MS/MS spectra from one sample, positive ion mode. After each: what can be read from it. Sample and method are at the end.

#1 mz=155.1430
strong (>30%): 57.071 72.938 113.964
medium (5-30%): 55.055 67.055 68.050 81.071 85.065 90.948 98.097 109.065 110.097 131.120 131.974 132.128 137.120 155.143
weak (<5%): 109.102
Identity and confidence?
Fragments: 85.065 C5H9O+, 57.071 C4H9+. C10H19O+; most likely C10H18O as [M+H]+. No structure assigned. Much of the strong signal is not assigned to this ion. Collision energy 27.5.

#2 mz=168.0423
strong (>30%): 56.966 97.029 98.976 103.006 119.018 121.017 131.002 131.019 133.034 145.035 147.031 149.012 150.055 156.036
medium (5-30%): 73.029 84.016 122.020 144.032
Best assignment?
Small ions: 97.029 C5H5O2+. Collision energy 27.5.

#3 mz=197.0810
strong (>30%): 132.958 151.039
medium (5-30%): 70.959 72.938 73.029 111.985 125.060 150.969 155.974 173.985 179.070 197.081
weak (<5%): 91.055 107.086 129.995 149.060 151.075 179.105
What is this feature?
Mass differences fit H2O to 179.070, C2H6O to 151.039. Main product ions: 179.070 C10H11O3+, 151.039 C8H7O3+. Tentatively beta-Hydroxypropiovanillone, COc1cc(C(=O)CCO)ccc1O (C10H12O4, [M+H]+). Class: Organooxygen compounds. Collision energy 27.5.
Chance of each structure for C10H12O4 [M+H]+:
beta-Hydroxypropiovanillone, COc1cc(C(=O)CCO)ccc1O 61%
not listed 39%

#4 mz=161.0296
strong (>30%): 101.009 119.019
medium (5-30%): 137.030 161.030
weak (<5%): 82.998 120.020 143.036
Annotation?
Reads as magnesium adduct ion (MgC4H9O5+). Collision energy 27.5.

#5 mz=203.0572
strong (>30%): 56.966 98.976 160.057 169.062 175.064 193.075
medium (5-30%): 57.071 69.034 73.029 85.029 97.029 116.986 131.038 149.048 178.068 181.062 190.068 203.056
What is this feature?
Mass differences fit CO to 175.064. Small ions: 97.029 C5H5O2+, 85.029 C4H5O2+. Collision energy 27.5.

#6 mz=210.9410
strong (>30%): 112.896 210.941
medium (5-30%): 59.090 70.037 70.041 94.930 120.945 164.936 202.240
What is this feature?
Reads as inorganic or metal-containing ion. Collision energy 27.5.

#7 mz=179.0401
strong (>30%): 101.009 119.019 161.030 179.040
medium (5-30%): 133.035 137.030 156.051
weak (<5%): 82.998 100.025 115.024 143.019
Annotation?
Mass differences fit H2O to 161.030, C2H2O to 137.030, CH2O2 to 133.035, C2H4O2 to 119.019. Collision energy 27.5.

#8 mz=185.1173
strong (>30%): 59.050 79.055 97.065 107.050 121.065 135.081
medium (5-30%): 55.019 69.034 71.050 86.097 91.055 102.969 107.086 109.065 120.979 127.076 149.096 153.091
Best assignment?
Mass differences fit CH4O to 153.091, 2 H2O to 149.096. Small ions: 127.076 C7H11O2+, 109.065 C7H9O+, 107.086 C8H11+, 97.065 C6H9O+, 79.055 C6H7+. Collision energy 27.5.

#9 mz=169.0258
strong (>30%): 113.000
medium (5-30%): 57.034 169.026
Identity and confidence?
Fragments: 113.000 CH6O4P+, 57.034 C3H5O+. Tentative composition C4H10O5P+. Class: Organic phosphoric acids and derivatives. Collision energy 27.5.

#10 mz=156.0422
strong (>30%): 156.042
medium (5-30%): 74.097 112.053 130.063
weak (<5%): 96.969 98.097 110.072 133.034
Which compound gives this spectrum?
Mass differences fit CO2 to 112.053, C3H9N to 96.969. Collision energy 27.5.

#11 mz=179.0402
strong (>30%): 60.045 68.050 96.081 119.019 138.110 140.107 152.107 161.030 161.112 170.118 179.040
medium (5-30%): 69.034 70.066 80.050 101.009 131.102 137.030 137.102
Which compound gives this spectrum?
Mass differences fit H2O to 161.030, C2H2O to 137.030, C2H4O2 to 119.019. Collision energy 27.5.

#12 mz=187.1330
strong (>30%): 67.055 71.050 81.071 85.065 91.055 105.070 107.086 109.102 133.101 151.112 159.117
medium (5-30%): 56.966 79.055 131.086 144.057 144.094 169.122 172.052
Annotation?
Mass differences fit H2O to 169.122, 2 H2O to 151.112, 3 H2O to 133.101. Peaks explained: 133.101 C10H13+, 109.102 C8H13+, 85.065 C5H9O+, 81.071 C6H9+, 71.050 C4H7O+, 67.055 C5H7+. C10H19O3+; most likely C10H18O3 as [M+H]+. No structure assigned. Collision energy 27.5.

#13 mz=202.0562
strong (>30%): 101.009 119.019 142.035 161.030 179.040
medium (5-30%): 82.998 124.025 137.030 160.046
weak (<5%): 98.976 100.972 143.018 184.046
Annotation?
Mass differences fit C2H2O to 160.046, C2H4O2 to 142.035. Collision energy 27.5.

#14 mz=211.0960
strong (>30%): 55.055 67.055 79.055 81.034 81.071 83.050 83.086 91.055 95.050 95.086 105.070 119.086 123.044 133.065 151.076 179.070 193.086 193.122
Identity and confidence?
Mass differences fit H2O to 193.086, CH4O to 179.070, C2H4O2 to 151.076, C5H8O4 to 79.055. Fragment formulas: 193.086 C11H13O3+, 179.070 C10H11O3+, 105.070 C8H9+, 91.055 C7H7+, 81.071 C6H9+, 81.034 C5H5O+. C11H15O4+; most likely C11H14O4 as [M+H]+. No structure assigned. Collision energy 27.5.
Chance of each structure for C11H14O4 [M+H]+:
Sinapyl alcohol, COc1cc(C=CCO)cc(OC)c1O 46%
4-[(E)-3-hydroxy-3-methoxyprop-1-enyl]-2-methoxyphenol, COc1cc(C=CC(O)OC)ccc1O 3%
not listed 51%

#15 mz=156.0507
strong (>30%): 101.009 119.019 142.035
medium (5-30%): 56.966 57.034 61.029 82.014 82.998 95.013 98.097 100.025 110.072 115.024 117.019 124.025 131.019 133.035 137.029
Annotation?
Reads as magnesium adduct ion (MgC5H10NO3+). Collision energy 27.5.

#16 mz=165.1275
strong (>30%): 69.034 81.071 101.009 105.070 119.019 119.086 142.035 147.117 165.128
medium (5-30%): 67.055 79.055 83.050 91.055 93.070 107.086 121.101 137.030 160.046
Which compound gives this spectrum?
Mass differences fit H2O to 147.117, C2H6O to 119.086. Fragments: 147.117 C11H15+, 105.070 C8H9+, 81.071 C6H9+. Ion formula C11H17O+; adduct and structure open. Collision energy 27.5.
Chance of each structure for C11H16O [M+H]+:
undeca-2,5,8-trienal, CCC=CCC=CCC=CC=O 17%
not listed 83%

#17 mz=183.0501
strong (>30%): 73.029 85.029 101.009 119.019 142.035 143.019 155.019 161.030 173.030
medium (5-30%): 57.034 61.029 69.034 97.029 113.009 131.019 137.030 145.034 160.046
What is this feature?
Mass differences fit C2H4 to 155.019. Small ions: 73.029 C3H5O2+. Collision energy 27.5.

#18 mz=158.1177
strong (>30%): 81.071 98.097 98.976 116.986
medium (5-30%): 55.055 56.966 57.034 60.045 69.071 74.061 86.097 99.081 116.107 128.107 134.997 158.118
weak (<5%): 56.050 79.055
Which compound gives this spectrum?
Mass differences fit CH2O to 128.107, C2H4O2 to 98.097. Fragments: 98.097 C6H12N+, 81.071 C6H9+, 60.045 C2H6NO+. C8H16NO2+; most likely C8H15NO2 as [M+H]+. No structure assigned. Collision energy 27.5.

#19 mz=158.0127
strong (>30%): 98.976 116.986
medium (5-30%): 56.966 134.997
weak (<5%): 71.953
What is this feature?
Reads as calcium adduct ion (CaC4H8NO3+). Collision energy 27.5.

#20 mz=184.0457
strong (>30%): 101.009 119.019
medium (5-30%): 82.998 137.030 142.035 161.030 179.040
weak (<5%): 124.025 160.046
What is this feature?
Reads as magnesium adduct ion (MgC6H10NO4+). Collision energy 27.5.

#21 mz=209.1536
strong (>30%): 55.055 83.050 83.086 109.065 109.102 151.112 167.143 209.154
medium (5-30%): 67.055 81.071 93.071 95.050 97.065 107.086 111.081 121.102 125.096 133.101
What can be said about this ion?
Mass differences fit C2H2O to 167.143. Small ions: 167.143 C11H19O+, 151.112 C10H15O+, 109.102 C8H13+, 109.065 C7H9O+, 107.086 C8H11+, 83.086 C6H11+, 83.050 C5H7O+, 81.071 C6H9+. Collision energy 27.5.

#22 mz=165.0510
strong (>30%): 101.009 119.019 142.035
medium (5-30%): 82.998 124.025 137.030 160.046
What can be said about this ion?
Reads as magnesium adduct ion (MgC6H9N2O2+). Collision energy 27.5.

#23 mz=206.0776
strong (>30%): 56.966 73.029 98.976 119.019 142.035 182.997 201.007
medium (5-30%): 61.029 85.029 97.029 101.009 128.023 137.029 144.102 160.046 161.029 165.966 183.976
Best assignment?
Small ions: 97.029 C5H5O2+, 85.029 C4H5O2+. Collision energy 27.5.

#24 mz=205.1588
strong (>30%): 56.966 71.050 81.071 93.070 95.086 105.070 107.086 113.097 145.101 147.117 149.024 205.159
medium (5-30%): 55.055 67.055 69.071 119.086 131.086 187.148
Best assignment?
Mass differences fit H2O to 187.148. Main product ions: 145.101 C11H13+, 113.097 C7H13O+, 105.070 C8H9+, 95.086 C7H11+, 93.070 C7H9+, 81.071 C6H9+. Ion formula C14H21O+; adduct and structure open. Collision energy 27.5.

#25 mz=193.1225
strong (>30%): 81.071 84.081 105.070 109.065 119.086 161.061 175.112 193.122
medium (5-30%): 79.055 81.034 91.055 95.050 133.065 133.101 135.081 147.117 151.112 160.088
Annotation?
Mass differences fit H2O to 175.112, C2H2O to 151.112, CH2O2 to 147.117, C2H4O2 to 133.101. Small ions: 147.117 C11H15+, 133.101 C10H13+, 133.065 C9H9O+, 119.086 C9H11+, 109.065 C7H9O+, 105.070 C8H9+, 84.081 C5H10N+, 81.071 C6H9+. Possible markers: 84.081 (lysine or pipecolate immonium). Collision energy 27.5.

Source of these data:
Organism listed for the study: Broussonetia papyrifera
Acquired on: Q Exactive
Dataset: Reference metabolome of Broussonetia papyrifera, several tissues, redundant spectra removed
